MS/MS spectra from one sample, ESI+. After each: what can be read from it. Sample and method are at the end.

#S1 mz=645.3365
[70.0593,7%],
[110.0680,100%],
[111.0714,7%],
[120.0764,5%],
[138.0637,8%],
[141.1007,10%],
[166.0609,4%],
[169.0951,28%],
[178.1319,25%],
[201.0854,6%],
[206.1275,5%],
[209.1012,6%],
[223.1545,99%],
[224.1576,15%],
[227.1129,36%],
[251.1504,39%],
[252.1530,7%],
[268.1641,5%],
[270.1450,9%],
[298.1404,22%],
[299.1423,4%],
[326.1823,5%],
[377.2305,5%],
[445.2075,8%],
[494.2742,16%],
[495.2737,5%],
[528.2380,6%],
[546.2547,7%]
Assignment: Tentative composition C30H45N8O8+. Elutes at 230 s.
Assigned peaks: 166.0609 = C7H8N3O2+; 209.1012 = C8H17O6+; 445.2075 = C22H29N4O6+; 528.2380 = C28H30N7O4+ (loss of C2H15NO4); 546.2547 = C26H36N5O8+ (loss of C4H9N3)

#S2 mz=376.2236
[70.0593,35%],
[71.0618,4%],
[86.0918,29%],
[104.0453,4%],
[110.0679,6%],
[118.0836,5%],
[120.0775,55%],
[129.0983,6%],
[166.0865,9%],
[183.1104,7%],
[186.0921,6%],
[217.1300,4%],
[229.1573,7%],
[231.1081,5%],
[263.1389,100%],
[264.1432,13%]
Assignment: Likely formula C20H29N3O4 ([M+H]+, ion C20H30N3O4+). Elutes at 244 s.
Assigned peaks: 166.0865 = C9H12NO2+; 186.0921 = C12H12NO+ (loss of C8H18N2O3); 263.1389 = C14H19N2O3+ (loss of C6H11NO)
Candidates for C20H29N3O4 [M+H]+, with the chance of each: 7% Ile-Pro-Phe, CCC(C)C(N)C(=O)N1CCCC1C(=O)NC(Cc1ccccc1)C(=O)O; 6% Leu-Pro-Phe, CC(C)CC(N)C(=O)N1CCCC1C(=O)NC(Cc1ccccc1)C(=O)O; 87% other

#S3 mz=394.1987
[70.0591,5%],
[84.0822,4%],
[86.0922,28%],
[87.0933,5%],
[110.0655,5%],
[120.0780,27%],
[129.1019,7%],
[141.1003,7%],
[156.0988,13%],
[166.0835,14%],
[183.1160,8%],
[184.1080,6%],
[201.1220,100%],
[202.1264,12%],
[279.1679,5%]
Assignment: Tentative composition C19H28N3O6+. The call may need more than this one scan. Elutes at 242 s.

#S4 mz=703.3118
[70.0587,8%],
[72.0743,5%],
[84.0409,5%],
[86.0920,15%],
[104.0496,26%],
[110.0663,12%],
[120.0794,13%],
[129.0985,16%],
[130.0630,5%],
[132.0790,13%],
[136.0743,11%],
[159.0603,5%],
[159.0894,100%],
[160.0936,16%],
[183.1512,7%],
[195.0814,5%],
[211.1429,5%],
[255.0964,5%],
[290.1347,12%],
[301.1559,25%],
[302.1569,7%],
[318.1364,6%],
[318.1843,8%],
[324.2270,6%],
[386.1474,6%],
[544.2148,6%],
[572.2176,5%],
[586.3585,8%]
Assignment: Tentative composition C33H47N6O9S+. Elutes at 314 s.
Assigned peaks: 104.0496 = C7H6N+; 136.0743 = C6H8N4+•; 195.0814 = C14H11O+; 290.1347 = C11H20N3O6+; 301.1559 = C17H21N2O3+; 572.2176 = C27H34N5O7S+ (loss of C6H13NO2)

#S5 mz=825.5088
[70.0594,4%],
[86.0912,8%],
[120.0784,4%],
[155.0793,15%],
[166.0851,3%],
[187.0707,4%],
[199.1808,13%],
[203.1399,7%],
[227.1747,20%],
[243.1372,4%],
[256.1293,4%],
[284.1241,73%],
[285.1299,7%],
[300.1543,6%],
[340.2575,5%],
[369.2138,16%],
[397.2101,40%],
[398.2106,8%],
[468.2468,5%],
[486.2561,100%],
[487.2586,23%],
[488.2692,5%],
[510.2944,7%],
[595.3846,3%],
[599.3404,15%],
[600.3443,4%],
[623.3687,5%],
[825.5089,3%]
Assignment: Tentative composition C39H69N8O11+. Elutes at 281 s.
Assigned peaks: 199.1808 = C11H23N2O+; 203.1399 = C9H19N2O3+; 227.1747 = C12H23N2O2+; 300.1543 = C13H22N3O5+; 468.2468 = C21H34N5O7+; 486.2561 = C21H36N5O8+; 510.2944 = C24H40N5O7+; 825.5089 = C39H69N8O11+ precursor

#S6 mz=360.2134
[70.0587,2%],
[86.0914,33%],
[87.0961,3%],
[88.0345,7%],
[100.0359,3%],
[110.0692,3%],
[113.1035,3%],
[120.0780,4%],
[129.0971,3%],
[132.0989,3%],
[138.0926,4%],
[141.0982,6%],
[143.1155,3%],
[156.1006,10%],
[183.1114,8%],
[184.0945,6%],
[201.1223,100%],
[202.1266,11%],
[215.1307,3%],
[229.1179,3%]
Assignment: Likely formula C16H29N3O6 ([M+H]+, ion C16H30N3O6+). A better scan would help confirm this. Elutes at 226 s.
Assigned peaks: 201.1223 = C9H17N2O3+ (loss of C7H13NO3)

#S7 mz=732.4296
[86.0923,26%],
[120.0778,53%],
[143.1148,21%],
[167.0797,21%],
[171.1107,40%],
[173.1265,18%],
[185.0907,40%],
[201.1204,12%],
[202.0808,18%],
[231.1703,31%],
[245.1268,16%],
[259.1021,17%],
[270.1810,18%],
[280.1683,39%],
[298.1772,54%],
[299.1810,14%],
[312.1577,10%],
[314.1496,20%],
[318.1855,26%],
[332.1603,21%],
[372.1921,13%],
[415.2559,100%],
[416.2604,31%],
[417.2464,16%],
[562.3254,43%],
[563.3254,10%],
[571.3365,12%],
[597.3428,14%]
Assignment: Likely formula C36H57N7O9 ([M+H]+, ion C36H58N7O9+). Elutes at 280 s.
Assigned peaks: 185.0907 = C6H11N5O2+•; 231.1703 = C11H23N2O3+; 259.1021 = C8H19O9+; 270.1810 = C13H24N3O3+; 314.1496 = C17H20N3O3+; 318.1855 = C22H24NO+; 415.2559 = C19H35N4O6+

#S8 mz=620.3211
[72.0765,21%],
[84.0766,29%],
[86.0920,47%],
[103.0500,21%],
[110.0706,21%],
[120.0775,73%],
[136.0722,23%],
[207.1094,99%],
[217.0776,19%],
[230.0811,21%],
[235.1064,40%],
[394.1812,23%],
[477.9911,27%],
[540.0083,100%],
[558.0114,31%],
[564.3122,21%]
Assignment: Small ions: 110.0706 C5H8N3+, 103.0500 C3H7N2O2+. No formula scored well. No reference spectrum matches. Elutes at 300 s.

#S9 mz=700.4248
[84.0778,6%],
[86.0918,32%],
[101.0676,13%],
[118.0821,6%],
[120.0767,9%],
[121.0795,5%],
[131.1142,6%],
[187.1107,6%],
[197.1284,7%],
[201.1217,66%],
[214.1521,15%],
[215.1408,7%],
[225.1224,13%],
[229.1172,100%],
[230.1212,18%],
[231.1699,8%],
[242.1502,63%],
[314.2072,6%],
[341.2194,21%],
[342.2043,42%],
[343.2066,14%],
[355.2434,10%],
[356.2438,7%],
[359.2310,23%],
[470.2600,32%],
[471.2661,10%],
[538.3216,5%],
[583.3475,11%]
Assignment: Likely formula C32H57N7O10 ([M+H]+, ion C32H58N7O10+). Likely class: Carboxylic acids and derivatives. Elutes at 294 s.
Assigned peaks: 197.1284 = C10H17N2O2+; 225.1224 = C11H17N2O3+; 231.1699 = C11H23N2O3+; 242.1502 = C11H20N3O3+; 341.2194 = C16H29N4O4+; 470.2600 = C21H36N5O7+

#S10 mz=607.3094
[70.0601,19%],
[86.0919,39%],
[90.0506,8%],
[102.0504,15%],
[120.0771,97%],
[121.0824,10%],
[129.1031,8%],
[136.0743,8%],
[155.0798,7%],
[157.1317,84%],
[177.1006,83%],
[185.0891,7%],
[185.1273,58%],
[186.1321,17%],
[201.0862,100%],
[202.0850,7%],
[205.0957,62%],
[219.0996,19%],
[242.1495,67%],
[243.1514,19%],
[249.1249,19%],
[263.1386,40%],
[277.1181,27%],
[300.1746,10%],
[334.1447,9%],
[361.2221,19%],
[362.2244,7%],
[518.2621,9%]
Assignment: Likely formula C28H42N6O9 ([M+H]+, ion C28H43N6O9+). Elutes at 235 s.
Assigned peaks: 177.1006 = C8H11N5+•; 201.0862 = C8H13N2O4+; 219.0996 = C9H11N6O+; 242.1495 = C11H20N3O3+; 249.1249 = C16H15N3+•; 263.1386 = C14H19N2O3+; 300.1746 = C22H22N+; 518.2621 = C25H36N5O7+ (loss of C3H7NO2)
Candidates for C28H42N6O9 [M+H]+, with the chance of each: 11% CC(C)CC(NC(=O)C(C)N)C(=O)NCC(=O)NC(Cc1ccccc1)C(=O)NC(CCC(=O)O)C(=O)NC(C)C(=O)O (in silico); 89% other

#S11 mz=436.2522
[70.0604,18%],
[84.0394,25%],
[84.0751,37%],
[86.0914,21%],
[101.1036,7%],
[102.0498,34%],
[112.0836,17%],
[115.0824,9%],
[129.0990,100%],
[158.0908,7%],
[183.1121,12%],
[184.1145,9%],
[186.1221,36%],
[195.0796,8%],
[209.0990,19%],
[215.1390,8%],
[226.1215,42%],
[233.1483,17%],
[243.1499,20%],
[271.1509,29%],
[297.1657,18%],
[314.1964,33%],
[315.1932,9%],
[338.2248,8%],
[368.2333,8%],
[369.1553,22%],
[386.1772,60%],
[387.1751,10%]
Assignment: No formula scored well. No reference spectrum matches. Elutes at 261 s.

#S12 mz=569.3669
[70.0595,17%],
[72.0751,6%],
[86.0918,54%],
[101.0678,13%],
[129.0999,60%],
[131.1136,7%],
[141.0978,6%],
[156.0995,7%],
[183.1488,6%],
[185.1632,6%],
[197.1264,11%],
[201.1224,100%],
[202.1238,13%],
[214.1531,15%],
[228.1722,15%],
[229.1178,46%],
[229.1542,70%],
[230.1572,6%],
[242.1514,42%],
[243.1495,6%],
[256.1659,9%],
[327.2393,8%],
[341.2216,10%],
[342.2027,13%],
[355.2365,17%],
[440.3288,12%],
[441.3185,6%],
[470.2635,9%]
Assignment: Likely formula C27H48N6O7 ([M+H]+, ion C27H49N6O7+). Elutes at 315 s.
Assigned peaks: 183.1488 = C10H19N2O+; 197.1264 = C8H15N5O+•; 229.1178 = C10H17N2O4+; 229.1542 = C11H21N2O3+; 243.1495 = C15H19N2O+; 256.1659 = C12H22N3O3+; 327.2393 = C16H31N4O3+; 342.2027 = C16H28N3O5+; 355.2365 = C19H33NO5+•

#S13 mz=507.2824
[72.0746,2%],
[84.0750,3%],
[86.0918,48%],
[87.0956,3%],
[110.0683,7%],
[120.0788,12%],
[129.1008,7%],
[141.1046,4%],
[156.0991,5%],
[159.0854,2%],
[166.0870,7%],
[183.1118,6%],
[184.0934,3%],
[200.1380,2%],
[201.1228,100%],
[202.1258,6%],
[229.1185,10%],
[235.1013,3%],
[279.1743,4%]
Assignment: Tentatively CC(C)CC(NC(=O)C(NC(=O)C(N)CCC(=O)O)C(C)C)C(=O)NC(Cc1ccccc1)C(=O)O or a related isomer (C25H38N4O7, [M+H]+). Likely class: Polypeptides. Elutes at 279 s.
Assigned peaks: 166.0870 = C9H12NO2+; 183.1118 = C9H15N2O2+; 201.1228 = C9H17N2O3+; 229.1185 = C10H17N2O4+

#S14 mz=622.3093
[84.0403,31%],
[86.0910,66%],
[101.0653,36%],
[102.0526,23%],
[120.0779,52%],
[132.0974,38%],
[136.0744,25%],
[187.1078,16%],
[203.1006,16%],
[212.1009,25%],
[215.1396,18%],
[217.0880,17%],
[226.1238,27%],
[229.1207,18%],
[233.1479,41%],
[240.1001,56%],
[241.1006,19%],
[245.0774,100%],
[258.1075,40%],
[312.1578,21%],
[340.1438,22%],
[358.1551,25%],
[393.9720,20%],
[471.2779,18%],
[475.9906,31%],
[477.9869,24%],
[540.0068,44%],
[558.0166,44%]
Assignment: Likely formula C29H43N5O10 ([M+H]+, ion C29H44N5O10+). A better scan would help confirm this. Elutes at 259 s.
Assigned peaks: 136.0744 = C6H8N4+•; 187.1078 = C8H15N2O3+; 215.1396 = C10H19N2O3+; 217.0880 = C16H11N+•; 226.1238 = C15H16NO+; 229.1207 = C13H15N3O+•; 245.0774 = C9H13N2O6+; 258.1075 = C10H16N3O5+; 340.1438 = C22H18N3O+; 358.1551 = C10H24N5O9+
Candidates for C29H43N5O10 [M+H]+, with the chance of each: 11% CCC(C)C(NC(=O)C(CC(=O)O)NC(=O)C(N)CCC(=O)O)C(=O)NC(C(=O)NC(Cc1ccccc1)C(=O)O)C(C)C (in silico); 89% other

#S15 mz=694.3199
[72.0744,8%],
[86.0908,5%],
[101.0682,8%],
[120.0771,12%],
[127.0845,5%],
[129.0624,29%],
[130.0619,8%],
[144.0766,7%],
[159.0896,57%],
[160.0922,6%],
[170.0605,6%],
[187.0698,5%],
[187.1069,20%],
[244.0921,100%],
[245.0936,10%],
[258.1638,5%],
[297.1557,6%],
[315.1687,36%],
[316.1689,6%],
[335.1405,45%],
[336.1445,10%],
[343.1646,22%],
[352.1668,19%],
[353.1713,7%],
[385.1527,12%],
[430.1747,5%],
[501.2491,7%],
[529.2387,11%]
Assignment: Likely formula C34H43N7O9 ([M+H]+, ion C34H44N7O9+). Elutes at 276 s.
Assigned peaks: 130.0619 = C4H8N3O2+; 144.0766 = C5H10N3O2+; 170.0605 = C11H8NO+; 187.1069 = C8H15N2O3+; 244.0921 = C9H14N3O5+; 316.1689 = C22H22NO+; 335.1405 = C20H19N2O3+; 529.2387 = C25H33N6O7+ (loss of C9H11NO2)

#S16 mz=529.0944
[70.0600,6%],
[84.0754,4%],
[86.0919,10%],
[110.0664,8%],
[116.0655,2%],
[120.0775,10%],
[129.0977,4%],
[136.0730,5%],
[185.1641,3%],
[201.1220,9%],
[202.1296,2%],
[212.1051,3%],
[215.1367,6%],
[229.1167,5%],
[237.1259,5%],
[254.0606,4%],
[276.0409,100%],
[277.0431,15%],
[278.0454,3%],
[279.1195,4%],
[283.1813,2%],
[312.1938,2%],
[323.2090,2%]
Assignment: Tentative composition C20H22N6NaO6S2+. Elutes at 234 s.
Assigned peaks: 136.0730 = C6H11NNaO+

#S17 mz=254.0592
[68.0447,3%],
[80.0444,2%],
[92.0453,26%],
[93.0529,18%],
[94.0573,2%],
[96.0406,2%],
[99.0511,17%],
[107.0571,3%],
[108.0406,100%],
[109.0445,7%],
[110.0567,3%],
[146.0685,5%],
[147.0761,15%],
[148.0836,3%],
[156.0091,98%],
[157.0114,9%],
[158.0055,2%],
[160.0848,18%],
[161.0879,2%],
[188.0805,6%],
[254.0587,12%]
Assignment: Likely formula C10H11N3O3S ([M+H]+, ion C10H12N3O3S+). Elutes at 234 s.

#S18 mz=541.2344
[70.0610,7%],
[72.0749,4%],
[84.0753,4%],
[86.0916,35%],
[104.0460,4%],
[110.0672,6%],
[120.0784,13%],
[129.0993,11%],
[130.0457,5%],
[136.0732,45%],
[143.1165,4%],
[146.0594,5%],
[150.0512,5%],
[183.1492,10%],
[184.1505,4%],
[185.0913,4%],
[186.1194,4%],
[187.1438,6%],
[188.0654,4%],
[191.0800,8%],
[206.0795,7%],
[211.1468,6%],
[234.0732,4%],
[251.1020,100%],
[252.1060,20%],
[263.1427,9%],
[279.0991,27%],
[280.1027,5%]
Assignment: Tentative composition C24H37N4O8S+. Likely class: Polypeptides. Elutes at 230 s.
Assigned peaks: 146.0594 = C9H8NO+; 150.0512 = C3H8N3O4+; 183.1492 = C10H19N2O+; 187.1438 = C9H19N2O2+; 251.1020 = C12H15N2O4+; 279.0991 = C13H15N2O5+

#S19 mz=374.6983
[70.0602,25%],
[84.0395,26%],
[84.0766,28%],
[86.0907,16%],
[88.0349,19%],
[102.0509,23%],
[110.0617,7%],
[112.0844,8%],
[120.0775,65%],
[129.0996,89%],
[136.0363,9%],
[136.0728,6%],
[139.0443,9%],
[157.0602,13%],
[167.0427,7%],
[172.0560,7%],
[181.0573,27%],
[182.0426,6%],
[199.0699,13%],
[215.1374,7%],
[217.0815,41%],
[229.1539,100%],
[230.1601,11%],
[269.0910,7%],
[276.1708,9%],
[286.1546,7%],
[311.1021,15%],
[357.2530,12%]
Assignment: Small ions: 157.0602 C6H9N2O3+. No formula scored well. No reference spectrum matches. Elutes at 224 s.

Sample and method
Source: Homo sapiens
MS platform: maXis
Preparation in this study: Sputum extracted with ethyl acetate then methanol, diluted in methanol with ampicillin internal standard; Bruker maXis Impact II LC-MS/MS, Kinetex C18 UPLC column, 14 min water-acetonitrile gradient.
Extract: ethyl acetate and methanol
Clinical group: cystic fibrosis
Material: sputum
Method: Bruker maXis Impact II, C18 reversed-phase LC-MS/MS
Project: Longitudinal CF Sputum Samples
Keywords: Cystic Fibrosis
Repository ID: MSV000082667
